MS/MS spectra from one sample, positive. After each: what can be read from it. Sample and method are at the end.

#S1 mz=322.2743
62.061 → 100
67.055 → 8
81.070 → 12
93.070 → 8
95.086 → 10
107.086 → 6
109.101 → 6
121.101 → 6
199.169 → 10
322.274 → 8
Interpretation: A weak lead: NAE 18:3, C20H35NO2, [M+H]+. Confidence 0.97. RT 4.6 min.
Peak formulas, by exact mass: 62.061: C2H8NO+; 67.055: C5H7+; 81.070: C6H9+; 93.070: C7H9+; 95.086: C7H11+; 107.086: C8H11+; 109.101: C8H13+; 199.169: C12H23O2+ (loss of C8H13N); 322.274: C20H36NO2+ (precursor)

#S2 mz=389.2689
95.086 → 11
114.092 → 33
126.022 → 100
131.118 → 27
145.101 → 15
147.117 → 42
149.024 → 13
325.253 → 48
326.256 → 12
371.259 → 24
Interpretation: Likely formula C24H36O4 ([M+H]+, ion C24H37O4+). Much of the strong signal is not assigned to this ion. RT 4.6 min.

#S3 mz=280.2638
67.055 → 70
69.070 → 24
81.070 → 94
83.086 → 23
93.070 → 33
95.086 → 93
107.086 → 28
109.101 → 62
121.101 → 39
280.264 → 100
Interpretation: The ion is C18H34NO+. Likely class: Fatty Acyls. Confidence 1.00. RT 4.6 min.
Peak formulas, by exact mass: 67.055: C5H7+; 69.070: C5H9+; 81.070: C6H9+ (loss of C12H25NO); 83.086: C6H11+ (loss of C12H23NO); 93.070: C7H9+ (loss of C11H25NO); 95.086: C7H11+ (loss of C11H23NO); 107.086: C8H11+ (loss of C10H23NO); 109.101: C8H13+ (loss of C10H21NO); 280.264: C18H34NO+ (precursor)

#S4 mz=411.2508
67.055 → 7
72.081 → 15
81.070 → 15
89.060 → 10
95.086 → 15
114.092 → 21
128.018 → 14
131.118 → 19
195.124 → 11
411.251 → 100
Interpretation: Best ion formula, uncertain: C24H36NaO4+. A better scan would help confirm this. Confidence 0.69. RT 4.6 min.
Peak formulas, by exact mass: 67.055: C5H7+; 81.070: C6H9+; 95.086: C7H11+; 411.251: C24H36NaO4+ (precursor)
Possible structures for C24H36O4 [M+Na]+ (probability): 8% 3,12-Diketocholanic acid, CC(CCC(=O)O)C1CCC2C3CCC4CC(=O)CCC4(C)C3CC(=O)C12C; 3% 7alpha-hydroxy-3-oxochol-4-en-24-oate, CC(CCC(=O)O)C1CCC2C3C(O)CC4=CC(=O)CCC4(C)C3CCC12C; 89% not listed

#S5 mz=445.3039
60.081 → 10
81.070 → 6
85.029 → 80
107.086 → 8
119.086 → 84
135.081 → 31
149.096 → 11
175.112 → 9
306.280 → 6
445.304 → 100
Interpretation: Best ion formula, uncertain: C24H42N2NaO4+. Another ion of the same compound would help confirm this. Confidence 0.88. RT 4.6 min.
Peak formulas, by exact mass: 60.081: C3H10N+; 81.070: C6H9+; 85.029: C4H5O2+; 107.086: C8H11+; 119.086: C9H11+; 135.081: C9H11O+; 149.096: C10H13O+; 175.112: C12H15O+; 306.280: C20H36NO+ (loss of C4H6NNaO3); 445.304: C24H42N2NaO4+ (precursor)

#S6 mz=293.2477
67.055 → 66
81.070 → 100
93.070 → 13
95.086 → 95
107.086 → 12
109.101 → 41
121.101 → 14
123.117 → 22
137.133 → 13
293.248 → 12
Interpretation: A weak lead: FA 18:3 methyl ester, C19H32O2, [M+H]+. Confidence 0.84. RT 4.6 min.
Peak formulas, by exact mass: 67.055: C5H7+; 81.070: C6H9+; 93.070: C7H9+; 95.086: C7H11+ (loss of C12H22O2); 107.086: C8H11+ (loss of C11H22O2); 109.101: C8H13+ (loss of C11H20O2); 123.117: C9H15+ (loss of C10H18O2); 137.133: C10H17+ (loss of C9H16O2); 293.248: C19H33O2+ (precursor)

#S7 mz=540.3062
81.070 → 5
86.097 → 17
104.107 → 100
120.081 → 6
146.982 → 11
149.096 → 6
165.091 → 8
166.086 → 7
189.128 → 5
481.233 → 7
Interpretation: A weak lead: LPC 18:3, C26H48NO7P, [M+Na]+. Confidence 0.51. RT 4.7 min.
Peak formulas, by exact mass: 81.070: C6H9+; 86.097: C5H12N+; 104.107: C5H14NO+; 120.081: C8H10N+; 146.982: C2H5NaO4P+; 149.096: C10H13O+; 165.091: C10H13O2+; 166.086: C9H12NO2+; 189.128: C13H17O+; 481.233: C23H39NaO7P+ (loss of C3H9N)

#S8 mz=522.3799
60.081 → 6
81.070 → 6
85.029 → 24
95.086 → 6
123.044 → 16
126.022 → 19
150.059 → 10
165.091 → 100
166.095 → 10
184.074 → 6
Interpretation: Best ion formula, uncertain: C30H52NO6+. A better scan would help confirm this. Confidence 0.81. RT 4.7 min.
Peak formulas, by exact mass: 60.081: C3H10N+; 81.070: C6H9+; 85.029: C4H5O2+; 95.086: C7H11+; 123.044: C7H7O2+; 165.091: C10H13O2+

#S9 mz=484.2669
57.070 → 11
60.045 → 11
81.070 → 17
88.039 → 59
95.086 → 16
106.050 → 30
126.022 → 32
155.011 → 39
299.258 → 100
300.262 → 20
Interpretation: A weak lead: LPS 15:0, C21H42NO9P, [M+H]+. Confidence 0.58. RT 4.7 min.
Peak formulas, by exact mass: 57.070: C4H9+; 60.045: C2H6NO+; 81.070: C6H9+; 88.039: C3H6NO2+; 95.086: C7H11+; 106.050: C3H8NO3+; 155.011: C3H8O5P+; 299.258: C18H35O3+ (loss of C3H8NO6P)

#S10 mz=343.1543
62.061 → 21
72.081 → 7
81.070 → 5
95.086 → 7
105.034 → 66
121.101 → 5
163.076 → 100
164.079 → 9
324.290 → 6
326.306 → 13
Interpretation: [M+H]+ of C20H22O5; best candidate, uncertain: Di(propylene glycol) dibenzoate, CC(COCC(C)OC(=O)c1ccccc1)OC(=O)c1ccccc1. Likely class: Benzene and substituted derivatives. Confidence 0.56. RT 4.7 min.
Peak formulas, by exact mass: 81.070: C6H9+; 95.086: C7H11+; 105.034: C7H5O+; 163.076: C10H11O2+ (loss of C10H12O3)
Possible structures for C20H22O5 [M+H]+ (probability): 56% Di(propylene glycol) dibenzoate, CC(COCC(C)OC(=O)c1ccccc1)OC(=O)c1ccccc1; 11% 2-(2-benzoyloxypropoxy)propyl benzoate, CC(COC(=O)c1ccccc1)OCC(C)OC(=O)c1ccccc1; 10% 3-(3-benzoyloxypropoxy)propyl benzoate, O=C(OCCCOCCCOC(=O)c1ccccc1)c1ccccc1; 9% 2-(1-benzoyloxypropan-2-yloxy)propyl benzoate, CC(COC(=O)c1ccccc1)OC(C)COC(=O)c1ccccc1; 14% not listed

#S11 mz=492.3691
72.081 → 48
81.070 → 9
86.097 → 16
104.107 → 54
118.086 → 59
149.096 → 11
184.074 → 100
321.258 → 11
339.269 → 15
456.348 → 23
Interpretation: Precursor loses 2 H2O to 456.348. By mass alone: 149.096 C10H13O+, 118.086 C5H12NO2+, 104.107 C5H14NO+, 86.097 C5H12N+, 81.070 C6H9+, 72.081 C4H10N+. Commonly read as 104.107 (choline), though other structures fit. No confident formula. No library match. RT 4.7 min.

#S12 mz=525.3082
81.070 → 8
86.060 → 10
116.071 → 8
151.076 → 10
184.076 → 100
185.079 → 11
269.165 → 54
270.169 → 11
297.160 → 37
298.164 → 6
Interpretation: By mass alone: 151.076 C9H11O2+, 116.071 C5H10NO2+, 86.060 C4H8NO+, 81.070 C6H9+. Candidate ion formulas, none certain: C29H41N4O5+ (score 0.12, explains 100%). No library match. RT 4.7 min.

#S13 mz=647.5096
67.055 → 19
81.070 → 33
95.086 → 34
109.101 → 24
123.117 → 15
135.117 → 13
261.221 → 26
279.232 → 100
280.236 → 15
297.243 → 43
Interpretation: Best ion formula, uncertain: C36H71O9+. Another ion of the same compound would help confirm this. Confidence 0.55. RT 4.7 min.
Peak formulas, by exact mass: 67.055: C5H7+; 81.070: C6H9+; 95.086: C7H11+; 109.101: C8H13+; 123.117: C9H15+; 135.117: C10H15+; 261.221: C18H29O+; 279.232: C18H31O2+; 297.243: C18H33O3+

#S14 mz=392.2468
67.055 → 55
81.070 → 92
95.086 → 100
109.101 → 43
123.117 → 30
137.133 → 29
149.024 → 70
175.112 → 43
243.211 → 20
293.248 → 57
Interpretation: Likely formula C19H34O5S ([M+NH4]+, ion C19H38NO5S+). Confidence 0.75. RT 4.7 min.
Peak formulas, by exact mass: 67.055: C5H7+; 81.070: C6H9+; 95.086: C7H11+; 109.101: C8H13+; 123.117: C9H15+; 137.133: C10H17+; 149.024: C8H5O3+; 175.112: C12H15O+; 243.211: C18H27+ (loss of CH11NO5S); 293.248: C19H33O2+ (loss of H5NO3S)

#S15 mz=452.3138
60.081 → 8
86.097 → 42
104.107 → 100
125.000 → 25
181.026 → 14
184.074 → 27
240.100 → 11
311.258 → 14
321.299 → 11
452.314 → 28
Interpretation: Likely formula C22H46NO6P ([M+H]+, ion C22H47NO6P+). Confidence 0.95. RT 4.7 min.
Peak formulas, by exact mass: 60.081: C3H10N+; 86.097: C5H12N+; 104.107: C5H14NO+; 125.000: C2H6O4P+; 181.026: C5H10O5P+; 184.074: C5H15NO4P+; 240.100: C8H19NO5P+; 311.258: C19H35O3+ (loss of C3H12NO3P); 452.314: C22H47NO6P+ (precursor)

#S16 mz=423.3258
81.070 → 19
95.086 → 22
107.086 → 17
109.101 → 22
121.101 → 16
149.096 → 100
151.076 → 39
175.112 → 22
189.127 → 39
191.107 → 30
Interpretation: The ion is C29H43O2+. A better scan would help confirm this. Confidence 0.94. RT 4.8 min.
Peak formulas, by exact mass: 81.070: C6H9+; 95.086: C7H11+; 107.086: C8H11+; 109.101: C8H13+; 149.096: C10H13O+; 151.076: C9H11O2+; 175.112: C12H15O+; 189.127: C13H17O+; 191.107: C12H15O2+

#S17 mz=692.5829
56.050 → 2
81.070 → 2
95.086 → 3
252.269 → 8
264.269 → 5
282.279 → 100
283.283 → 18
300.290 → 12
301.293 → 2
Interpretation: Best ion formula, uncertain: C42H78NO6+. A better scan would help confirm this. Confidence 0.75. RT 4.8 min.
Peak formulas, by exact mass: 252.269: C17H34N+; 264.269: C18H34N+; 282.279: C18H36NO+; 300.290: C18H38NO2+

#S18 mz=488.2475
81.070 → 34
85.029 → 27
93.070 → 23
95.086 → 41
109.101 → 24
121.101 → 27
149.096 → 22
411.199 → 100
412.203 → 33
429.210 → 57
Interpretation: By mass alone: 149.096 C10H13O+, 109.101 C8H13+, 95.086 C7H11+, 93.070 C7H9+, 85.029 C4H5O2+, 81.070 C6H9+. Candidate ion formulas, none certain: C27H38NO5S+ (score 0.47, explains 90%); C21H39NNaO10+ (score 0.16, explains 90%). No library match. RT 4.8 min.

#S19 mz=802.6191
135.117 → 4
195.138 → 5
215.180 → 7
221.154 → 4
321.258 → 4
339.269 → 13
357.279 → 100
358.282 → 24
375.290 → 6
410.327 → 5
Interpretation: Tentatively ChenoDeoxyCholic acid, CC(CCC(=O)O)C1CCC2C3C(O)CC4CC(O)CCC4(C)C3CCC12C or a related isomer (C24H40O4, [2M+NH4]+). Another ion of the same compound would help confirm this. Confidence 0.64. RT 4.8 min.
Peak formulas, by exact mass: 135.117: C10H15+; 195.138: C12H19O2+; 215.180: C16H23+; 321.258: C24H33+; 339.269: C24H35O+; 357.279: C24H37O2+; 375.290: C24H39O3+; 410.327: C24H44NO4+

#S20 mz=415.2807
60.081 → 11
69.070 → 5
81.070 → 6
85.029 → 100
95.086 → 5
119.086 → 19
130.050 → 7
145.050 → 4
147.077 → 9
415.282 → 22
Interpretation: Candidate ion formulas, none certain: C21H39N2O6+ (score 0.74, explains 100%). The first would be C21H38N2O6 as [M+H]+. Under C21H39N2O6+: main product ions: 147.077 C5H11N2O3+, 145.050 C6H9O4+, 130.050 C5H8NO3+, 119.086 C9H11+, 95.086 C7H11+, 85.029 C4H5O2+, 81.070 C6H9+, 69.070 C5H9+, 60.081 C3H10N+. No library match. RT 4.8 min.

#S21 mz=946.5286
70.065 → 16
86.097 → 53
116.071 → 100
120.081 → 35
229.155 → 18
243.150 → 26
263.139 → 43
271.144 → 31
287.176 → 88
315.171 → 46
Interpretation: By mass alone: 120.081 C8H10N+, 116.071 C5H10NO2+, 86.097 C5H12N+, 70.065 C4H8N+. Commonly read as 120.081 (phenylalanine immonium), 86.097 (leucine or isoleucine immonium), 70.065 (proline immonium), though other structures fit. No confident formula. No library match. RT 4.8 min.

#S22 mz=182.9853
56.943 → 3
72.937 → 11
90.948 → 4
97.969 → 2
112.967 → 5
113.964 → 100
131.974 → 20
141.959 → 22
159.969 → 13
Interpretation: Reads as inorganic or metal-containing ion. Confidence 0.80. RT 4.8 min.

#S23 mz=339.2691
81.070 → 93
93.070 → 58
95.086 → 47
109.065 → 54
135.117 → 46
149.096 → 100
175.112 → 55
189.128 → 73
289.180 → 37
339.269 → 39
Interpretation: Best ion formula, uncertain: C24H35O+. May be an in-source fragment. Confidence 0.82. RT 4.8 min.
Peak formulas, by exact mass: 81.070: C6H9+; 93.070: C7H9+; 95.086: C7H11+; 109.065: C7H9O+; 135.117: C10H15+; 149.096: C10H13O+ (loss of C14H22); 175.112: C12H15O+ (loss of C12H20); 189.128: C13H17O+ (loss of C11H18); 339.269: C24H35O+ (precursor)

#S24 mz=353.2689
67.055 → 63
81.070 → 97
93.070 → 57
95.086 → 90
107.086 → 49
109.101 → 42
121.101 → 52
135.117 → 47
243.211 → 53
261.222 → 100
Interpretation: A weak lead: MG 18:3, C21H36O4, [M+H]+. Confidence 0.57. RT 4.8 min.
Peak formulas, by exact mass: 67.055: C5H7+; 81.070: C6H9+; 93.070: C7H9+; 95.086: C7H11+; 107.086: C8H11+; 109.101: C8H13+; 135.117: C10H15+; 243.211: C18H27+ (loss of C3H10O4); 261.222: C18H29O+ (loss of C3H8O3)

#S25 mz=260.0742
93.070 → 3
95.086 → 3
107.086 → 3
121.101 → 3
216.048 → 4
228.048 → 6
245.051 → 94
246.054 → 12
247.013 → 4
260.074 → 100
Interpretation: Best ion formula, uncertain: C14H14NO2S+. Confidence 0.53. RT 4.9 min.
Peak formulas, by exact mass: 216.048: C12H10NOS+ (loss of C2H4O); 228.048: C13H10NOS+ (loss of CH4O); 245.051: C13H11NO2S+•; 260.074: C14H14NO2S+ (precursor)

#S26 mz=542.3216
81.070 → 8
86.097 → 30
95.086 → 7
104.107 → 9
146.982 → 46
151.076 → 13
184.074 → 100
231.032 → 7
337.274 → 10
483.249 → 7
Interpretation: Best ion formula, uncertain: C26H50NNaO7P+. Confidence 0.84. RT 4.9 min.
Peak formulas, by exact mass: 81.070: C6H9+; 86.097: C5H12N+; 95.086: C7H11+; 104.107: C5H14NO+; 146.982: C2H5NaO4P+; 151.076: C9H11O2+; 337.274: C21H37O3+; 483.249: C23H41NaO7P+ (loss of C3H9N)

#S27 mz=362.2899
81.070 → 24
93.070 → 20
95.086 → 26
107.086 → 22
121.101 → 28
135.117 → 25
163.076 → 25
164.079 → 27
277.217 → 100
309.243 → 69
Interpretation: A weak lead: FA 18:1;O3 methyl ester, C19H36O5, [M+NH4]+. Confidence 0.65. RT 4.9 min.
Peak formulas, by exact mass: 81.070: C6H9+; 93.070: C7H9+; 95.086: C7H11+; 107.086: C8H11+; 135.117: C10H15+; 163.076: C10H11O2+ (loss of C9H29NO3); 277.217: C18H29O2+ (loss of CH11NO3); 309.243: C19H33O3+ (loss of 2 H2O + NH3)

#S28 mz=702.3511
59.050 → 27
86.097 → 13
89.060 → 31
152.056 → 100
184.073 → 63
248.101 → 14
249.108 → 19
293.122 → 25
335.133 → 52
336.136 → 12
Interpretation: By mass alone: 89.060 C4H9O2+, 86.097 C5H12N+, 59.050 C3H7O+. Commonly read as 89.060 (polyethylene glycol unit), though other structures fit. No confident formula. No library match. RT 4.9 min.

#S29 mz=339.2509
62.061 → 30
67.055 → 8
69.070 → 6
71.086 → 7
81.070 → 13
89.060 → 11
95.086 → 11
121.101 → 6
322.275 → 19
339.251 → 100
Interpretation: The ion is C18H36NaO4+. Confidence 0.91. RT 4.9 min.
Peak formulas, by exact mass: 67.055: C5H7+; 69.070: C5H9+; 71.086: C5H11+; 81.070: C6H9+; 95.086: C7H11+; 339.251: C18H36NaO4+ (precursor)

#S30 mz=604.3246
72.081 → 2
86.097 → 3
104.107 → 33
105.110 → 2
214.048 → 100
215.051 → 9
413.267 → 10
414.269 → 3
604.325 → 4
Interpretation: Likely formula C34H47NO7 ([M+Na]+, ion C34H47NNaO7+). Confidence 0.80. RT 4.9 min.
Peak formulas, by exact mass: 104.107: C5H14NO+; 214.048: C10H9NNaO3+; 413.267: C24H38NaO4+ (loss of C10H9NO3); 604.325: C34H47NNaO7+ (precursor)
Possible structures for C34H47NO7 [M+Na]+ (probability): 17% CC(CCC(=O)O)C1CCC2C3C(O)CC4CC(OC(=O)CC5C(=O)Nc6ccccc65)CCC4(C)C3CC(O)C12C (in silico); 83% not listed

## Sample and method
Species: Mus musculus
Acquired on: Q Exactive
Preparation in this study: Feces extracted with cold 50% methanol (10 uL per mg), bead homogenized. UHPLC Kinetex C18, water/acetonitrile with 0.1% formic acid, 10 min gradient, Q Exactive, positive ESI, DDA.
Method: C18 positive mode DDA Q Exactive
Material: feces
Data set: Maternal Infant Mouse Antibiotics
